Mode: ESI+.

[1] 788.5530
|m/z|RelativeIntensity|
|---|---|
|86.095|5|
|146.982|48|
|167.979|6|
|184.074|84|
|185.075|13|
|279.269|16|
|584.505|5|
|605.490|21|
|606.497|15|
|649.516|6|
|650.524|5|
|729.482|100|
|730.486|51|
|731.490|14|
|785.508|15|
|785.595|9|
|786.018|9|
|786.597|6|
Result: Ion formula probably C44H80NNaO7P+. Likely class: Glycerophospholipids. Confidence 0.58. Observed at 771 s.
Annotated peaks: 146.982 C2H5NaO4P+ | 279.269 C19H35O+ | 584.505 C38H66NO3+ | 606.497 C35H70NNaO3P+ (loss of C9H10O4) | 650.524 C37H74NNaO4P+ (loss of C7H6O3) | 729.482 C41H71NaO7P+ (loss of C3H9N)

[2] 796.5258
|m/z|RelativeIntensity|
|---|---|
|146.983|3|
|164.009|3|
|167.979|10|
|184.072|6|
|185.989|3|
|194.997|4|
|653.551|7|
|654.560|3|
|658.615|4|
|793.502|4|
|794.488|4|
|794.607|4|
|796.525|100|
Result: Ion formula probably C42H80KNO8P+. This ion alone may not settle the call. Observed at 779 s.

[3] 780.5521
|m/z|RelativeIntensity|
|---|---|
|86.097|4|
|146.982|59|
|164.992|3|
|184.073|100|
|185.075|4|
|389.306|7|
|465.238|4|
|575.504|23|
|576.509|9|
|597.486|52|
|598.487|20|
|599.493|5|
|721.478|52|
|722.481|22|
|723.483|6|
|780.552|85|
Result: Ion formula probably C42H80NNaO8P+. Likely class: Glycerophospholipids. Confidence 0.62. Observed at 786 s.
Annotated peaks: 86.097 C5H12N+ | 146.982 C2H5NaO4P+ | 389.306 C25H41O3+ | 721.478 C39H71NaO8P+ (loss of C3H9N) | 780.552 C42H80NNaO8P+ (precursor)

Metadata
Source given for the study: food metagenome
MS platform: maXis
Preparation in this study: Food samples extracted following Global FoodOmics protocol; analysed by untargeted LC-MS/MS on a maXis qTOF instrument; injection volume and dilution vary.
Method: dilution 5x
Material: meat from femur bones beef
Project: GFOP - subsets - Qemistree
